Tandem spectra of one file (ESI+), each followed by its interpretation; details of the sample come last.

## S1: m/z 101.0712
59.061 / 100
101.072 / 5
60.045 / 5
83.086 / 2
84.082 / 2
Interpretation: Fragments with one fitting formula: 60.045 C2H6NO+, 59.061 C2H7N2+. Retention 6.8 min.

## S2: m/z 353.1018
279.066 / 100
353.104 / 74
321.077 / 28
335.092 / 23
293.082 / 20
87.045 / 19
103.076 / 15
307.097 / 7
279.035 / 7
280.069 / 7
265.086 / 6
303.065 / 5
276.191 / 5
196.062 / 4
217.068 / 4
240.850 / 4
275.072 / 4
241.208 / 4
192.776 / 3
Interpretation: Fragments with one fitting formula: 103.076 C5H11O2+, 87.045 C4H7O2+. Retention 6.7 min.

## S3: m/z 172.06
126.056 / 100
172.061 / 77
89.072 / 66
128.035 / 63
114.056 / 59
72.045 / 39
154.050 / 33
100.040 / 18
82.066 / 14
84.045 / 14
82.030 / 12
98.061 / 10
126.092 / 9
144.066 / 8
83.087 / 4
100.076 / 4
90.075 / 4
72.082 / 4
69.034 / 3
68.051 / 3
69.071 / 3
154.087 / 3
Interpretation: Fragments with one fitting formula: 144.066 C6H10NO3+, 128.035 C5H6NO3+, 126.056 C6H8NO2+, 114.056 C5H8NO2+, 100.040 C4H6NO2+, 98.061 C5H8NO+, 84.045 C4H6NO+, 82.066 C5H8N+, 82.030 C4H4NO+, 72.045 C3H6NO+. Retention 6.8 min.

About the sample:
Sample origin: Caulobacter_sp
MS platform: Q Exactive
Preparation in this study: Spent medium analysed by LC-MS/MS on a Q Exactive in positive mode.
Material: spent medium
Strain: URHA0033
Method: Q Exactive, positive mode, LC-MS/MS
Treatment: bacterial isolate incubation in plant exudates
Data set: Avena isolates exudates uptake
Tags: Avena, isolates, exudates, uptake
Repository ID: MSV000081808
